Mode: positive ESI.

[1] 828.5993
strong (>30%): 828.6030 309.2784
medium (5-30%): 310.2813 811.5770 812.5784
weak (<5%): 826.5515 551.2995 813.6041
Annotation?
Likely formula C42H82O14 ([M+NH4]+, ion C42H86NO14+). A better scan would help confirm this. (p = 0.83). tR 7.6 min.
Fragment ions: 828.6030 precursor | 811.5770 C42H83O14+ | 309.2784 C20H37O2+
Structure candidates for C42H82O14 [M+NH4]+, most likely first: CCCCCCCCC=CCCCCCCCC(=O)OCCOCCOCCOCCOCCOCCOCCOCCOCCOCCOCCOCCO (0.46) | CCCCCCCCC=CCCCCCCCC(=O)C(O)COCCOCCOCCOCCOCCOCCOCCOCCOCCOCCOCCO (0.04) | something else (0.50)

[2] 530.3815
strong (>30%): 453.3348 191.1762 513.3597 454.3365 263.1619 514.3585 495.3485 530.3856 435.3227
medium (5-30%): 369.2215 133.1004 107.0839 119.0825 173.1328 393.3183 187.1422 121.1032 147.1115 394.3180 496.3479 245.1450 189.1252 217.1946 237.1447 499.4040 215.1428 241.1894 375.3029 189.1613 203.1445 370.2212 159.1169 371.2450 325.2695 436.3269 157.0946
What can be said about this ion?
Best ion formula, uncertain: C32H52NO5+. A better scan would help confirm this. (p = 0.76). tR 7.6 min.
Fragment ions: 530.3856 precursor | 513.3597 C32H49O5+ | 495.3485 C32H47O4+ | 453.3348 C30H45O3+ | 435.3227 C30H43O2+ | 325.2695 C20H37O3+ | 263.1619 C16H23O3+ | 237.1447 C14H21O3+ | 217.1946 C16H25+ | 215.1428 C15H19O+ | 191.1762 C14H23+ | 189.1613 C14H21+ | 189.1252 C13H17O+ | 173.1328 C13H17+ | 159.1169 C12H15+ | 133.1004 C10H13+ | 107.0839 C8H11+
Structure candidates for C32H48O5 [M+NH4]+, most likely first: CC(=O)OC1CCC2(C)C(CCC3(C)C2C2OC2C24OC(=O)C5(CCC(C)(C)CC52)CCC34C)C1(C)C (0.06) | CC(=O)OC1CCC2(C)C(CCC3(C)C2CCC2C4C(C)C5(C)OC(=O)C4(CCC23C)CC5=O)C1(C)C (0.05) | CC(=O)OC1CCC2(C)C(CCC3(C)C2CC=C2C4CC5(C)C(=O)OC5C(O)C4(C)CCC23C)C1(C)C (0.04) | something else (0.85)

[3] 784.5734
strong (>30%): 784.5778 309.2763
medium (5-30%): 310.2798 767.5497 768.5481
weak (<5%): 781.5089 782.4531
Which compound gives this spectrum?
Likely formula C40H78O13 ([M+NH4]+, ion C40H82NO13+). (p = 0.76). tR 7.7 min.
Fragment ions: 784.5778 precursor | 768.5481 C39H78NO13+ | 767.5497 C40H79O13+ | 309.2763 C20H37O2+
Structure candidates for C40H78O13 [M+NH4]+, most likely first: CCCCCCCCC=CCCCCCCCC(=O)OCCOCCOCCOCCOCCOCCOCCOCCOCCOCCOCCO (in silico) (0.20) | something else (0.80)

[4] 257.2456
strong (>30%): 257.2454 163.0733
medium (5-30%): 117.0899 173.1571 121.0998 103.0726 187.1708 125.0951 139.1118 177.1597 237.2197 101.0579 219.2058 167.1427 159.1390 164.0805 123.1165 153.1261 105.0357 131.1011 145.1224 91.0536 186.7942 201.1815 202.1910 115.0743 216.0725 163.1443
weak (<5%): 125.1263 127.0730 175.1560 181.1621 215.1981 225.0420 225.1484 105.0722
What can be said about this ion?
Best ion formula, uncertain: C16H33O2+. A better scan would help confirm this. tR 7.7 min.

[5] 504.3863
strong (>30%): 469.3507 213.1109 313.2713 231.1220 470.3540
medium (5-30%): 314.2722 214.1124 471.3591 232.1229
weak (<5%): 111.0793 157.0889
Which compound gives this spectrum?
Best ion formula, uncertain: C27H54NO7+. tR 7.7 min.
Fragment ions: 469.3507 C27H49O6+ | 313.2713 C19H37O3+ | 231.1220 C11H19O5+ | 213.1109 C11H17O4+ | 111.0793 C7H11O+

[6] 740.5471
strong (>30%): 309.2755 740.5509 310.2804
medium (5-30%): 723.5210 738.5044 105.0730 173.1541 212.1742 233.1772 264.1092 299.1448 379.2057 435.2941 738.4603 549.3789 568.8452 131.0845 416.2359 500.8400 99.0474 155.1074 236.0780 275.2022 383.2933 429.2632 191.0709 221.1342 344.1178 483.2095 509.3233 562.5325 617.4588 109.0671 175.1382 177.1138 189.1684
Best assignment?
Likely formula C38H74O12 ([M+NH4]+, ion C38H78NO12+). A better scan would help confirm this. (p = 0.87). tR 7.7 min.
Fragment ions: 740.5509 precursor | 723.5210 C38H75O12+ | 509.3233 C25H49O10+ | 435.2941 C22H43O8+ | 429.2632 C19H41O10+ | 383.2933 C26H39O2+ | 344.1178 C11H22NO11+ | 309.2755 C20H37O2+ | 275.2022 C18H27O2+ | 264.1092 C10H18NO7+ | 191.0709 C11H11O3+ | 173.1541 C10H21O2+ | 155.1074 C9H15O2+ | 131.0845 C10H11+
Structure candidates for C38H74O12 [M+NH4]+, most likely first: CCCCCCCCC=CCCCCCCCC(=O)OCCOCCOCCOCCOCCOCCOCCOCCOCCOCCO (in silico) (0.16) | something else (0.84)

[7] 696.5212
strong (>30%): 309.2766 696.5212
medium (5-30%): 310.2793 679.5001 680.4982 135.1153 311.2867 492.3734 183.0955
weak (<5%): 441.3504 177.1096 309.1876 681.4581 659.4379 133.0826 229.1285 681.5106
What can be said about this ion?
Tentatively CCCCCCCCC=CCCCCCCCC(=O)OCCOCCOCCOCCOCCOCCOCCOCCOCCO or a related isomer (C36H70O11, [M+NH4]+). A better scan would help confirm this. (p = 0.50). tR 7.7 min.
Fragment ions: 696.5212 precursor | 680.4982 C35H70NO11+ | 679.5001 C36H71O11+ | 309.2766 C20H37O2+ | 309.1876 C14H29O7+ | 177.1096 C8H17O4+ | 135.1153 C10H15+
Structure candidates for C36H70O11 [M+NH4]+, most likely first: CCCCCCCCC=CCCCCCCCC(=O)OCCOCCOCCOCCOCCOCCOCCOCCOCCO (0.50) | something else (0.50)

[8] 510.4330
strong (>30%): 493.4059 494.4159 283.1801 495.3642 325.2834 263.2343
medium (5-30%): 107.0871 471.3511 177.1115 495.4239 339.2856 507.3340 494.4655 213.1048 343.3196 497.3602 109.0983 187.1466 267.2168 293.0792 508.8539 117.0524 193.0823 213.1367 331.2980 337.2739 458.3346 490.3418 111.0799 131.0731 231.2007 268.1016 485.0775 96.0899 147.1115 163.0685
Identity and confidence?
Composition C27H60NO7+; not identified further. A better scan would help confirm this. tR 7.7 min.

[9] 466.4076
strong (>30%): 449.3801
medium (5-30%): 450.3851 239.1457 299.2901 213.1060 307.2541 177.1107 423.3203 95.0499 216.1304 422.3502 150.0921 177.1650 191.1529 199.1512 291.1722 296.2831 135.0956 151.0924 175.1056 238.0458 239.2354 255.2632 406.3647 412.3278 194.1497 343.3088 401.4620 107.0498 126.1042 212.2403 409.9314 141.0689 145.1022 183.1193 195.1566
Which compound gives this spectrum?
Likely formula C25H52O6 ([M+NH4]+, ion C25H56NO6+). A better scan would help confirm this. (p = 0.84). tR 7.7 min.
Fragment ions: 449.3801 C25H53O6+ | 422.3502 C22H48NO6+ | 239.2354 C16H31O+ | 239.1457 C10H23O6+ | 150.0921 C9H12NO+ | 145.1022 C11H13+ | 107.0498 C7H7O+ | 95.0499 C6H7O+
Structure candidates for C25H52O6 [M+NH4]+, most likely first: CCCCCCCCCCCCCCCOCCOCCOCCOCCOCCO (0.46) | something else (0.54)

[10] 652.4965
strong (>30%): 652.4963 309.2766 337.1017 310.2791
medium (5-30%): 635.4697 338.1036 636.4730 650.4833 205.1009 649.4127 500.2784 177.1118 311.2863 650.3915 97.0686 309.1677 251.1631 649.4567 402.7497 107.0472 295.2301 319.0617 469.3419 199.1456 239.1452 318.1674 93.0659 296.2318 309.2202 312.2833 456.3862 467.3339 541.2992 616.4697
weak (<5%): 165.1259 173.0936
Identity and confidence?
Tentatively CCCCCCCCC=CCCCCCCCC(=O)OCCOCCOCCOCCOCCOCCOCCOCCO or a related isomer (C34H66O10, [M+NH4]+). Likely class: Fatty Acyls. A better scan would help confirm this. (p = 0.51). tR 7.7 min.
Fragment ions: 652.4963 precursor | 635.4697 C34H67O10+ | 616.4697 C34H66NO8+ | 318.1674 C18H24NO4+ | 309.2766 C20H37O2+ | 309.2202 C22H29O+ | 309.1677 C17H25O5+ | 251.1631 C15H23O3+ | 239.1452 C10H23O6+ | 205.1009 C16H13+ | 199.1456 C15H19+ | 173.0936 C12H13O+ | 165.1259 C11H17O+ | 107.0472 C7H7O+
Structure candidates for C34H66O10 [M+NH4]+, most likely first: CCCCCCCCC=CCCCCCCCC(=O)OCCOCCOCCOCCOCCOCCOCCOCCO (0.51) | something else (0.49)

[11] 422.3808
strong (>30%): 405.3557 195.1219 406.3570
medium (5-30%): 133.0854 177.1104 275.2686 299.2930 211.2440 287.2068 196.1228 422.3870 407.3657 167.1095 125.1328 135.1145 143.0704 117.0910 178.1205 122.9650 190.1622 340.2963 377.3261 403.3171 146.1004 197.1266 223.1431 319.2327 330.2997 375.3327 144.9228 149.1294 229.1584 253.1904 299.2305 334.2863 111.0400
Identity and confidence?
Best ion formula, uncertain: C23H52NO5+. A better scan would help confirm this. (p = 0.72). tR 7.7 min.
Fragment ions: 405.3557 C23H49O5+ | 377.3261 C21H45O5+ | 275.2686 C20H35+ | 195.1219 C8H19O5+ | 143.0704 C7H11O3+ | 135.1145 C10H15+ | 125.1328 C9H17+ | 117.0910 C6H13O2+
Structure candidates for C23H48O5 [M+NH4]+, most likely first: 2-[2-[2-(2-pentadecoxyethoxy)ethoxy]ethoxy]ethanol, CCCCCCCCCCCCCCCOCCOCCOCCOCCO (0.27) | something else (0.73)

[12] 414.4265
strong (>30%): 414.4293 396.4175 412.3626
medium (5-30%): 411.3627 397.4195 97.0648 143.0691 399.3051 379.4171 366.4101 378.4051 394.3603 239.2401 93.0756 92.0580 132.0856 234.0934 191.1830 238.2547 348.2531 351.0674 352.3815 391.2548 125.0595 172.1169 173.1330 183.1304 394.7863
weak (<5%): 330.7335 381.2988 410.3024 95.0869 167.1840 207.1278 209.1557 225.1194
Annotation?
Best ion formula, uncertain: C26H56NO2+. A better scan would help confirm this. tR 7.7 min.

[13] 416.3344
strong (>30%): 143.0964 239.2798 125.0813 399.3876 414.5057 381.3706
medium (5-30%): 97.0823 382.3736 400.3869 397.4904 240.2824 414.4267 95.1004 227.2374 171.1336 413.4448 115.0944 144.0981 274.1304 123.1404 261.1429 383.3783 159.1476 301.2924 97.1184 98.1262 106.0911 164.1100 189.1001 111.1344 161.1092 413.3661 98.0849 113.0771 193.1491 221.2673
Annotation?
Best ion formula, uncertain: C23H46NO5+. A better scan would help confirm this. Some main peaks are unassigned, so the spectrum may be mixed. tR 7.7 min.

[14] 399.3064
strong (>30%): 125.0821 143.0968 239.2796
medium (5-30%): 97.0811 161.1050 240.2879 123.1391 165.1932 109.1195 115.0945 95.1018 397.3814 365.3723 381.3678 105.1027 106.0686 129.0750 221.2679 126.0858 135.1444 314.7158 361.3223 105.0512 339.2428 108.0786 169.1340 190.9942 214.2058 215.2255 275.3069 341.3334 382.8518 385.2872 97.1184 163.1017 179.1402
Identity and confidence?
Best ion formula, uncertain: C23H43O5+. A better scan would help confirm this. Some main peaks are unassigned, so the spectrum may be mixed. tR 7.7 min.

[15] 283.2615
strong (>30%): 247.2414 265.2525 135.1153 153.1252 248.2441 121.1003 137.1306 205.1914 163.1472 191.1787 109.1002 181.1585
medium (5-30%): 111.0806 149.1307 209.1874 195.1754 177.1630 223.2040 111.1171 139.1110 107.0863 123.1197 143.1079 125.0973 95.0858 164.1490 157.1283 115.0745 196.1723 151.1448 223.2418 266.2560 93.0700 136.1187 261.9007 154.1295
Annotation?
Likely formula C18H34O2 ([M+H]+, ion C18H35O2+). (p = 0.79). tR 7.8 min.
Fragment ions: 265.2525 C18H33O+ | 247.2414 C18H31+ | 223.2418 C16H31+ | 223.2040 C15H27O+ | 209.1874 C14H25O+ | 195.1754 C13H23O+ | 181.1585 C12H21O+ | 153.1252 C10H17O+ | 149.1307 C11H17+ | 139.1110 C9H15O+ | 137.1306 C10H17+ | 135.1153 C10H15+ | 125.0973 C8H13O+ | 121.1003 C9H13+ | 115.0745 C6H11O2+ | 111.1171 C8H15+ | 111.0806 C7H11O+ | 109.1002 C8H13+ | 107.0863 C8H11+ | 95.0858 C7H11+ | 93.0700 C7H9+

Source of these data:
Organism: Homo sapiens
Mass spectrometer: maXis
Material: skin swab
Title: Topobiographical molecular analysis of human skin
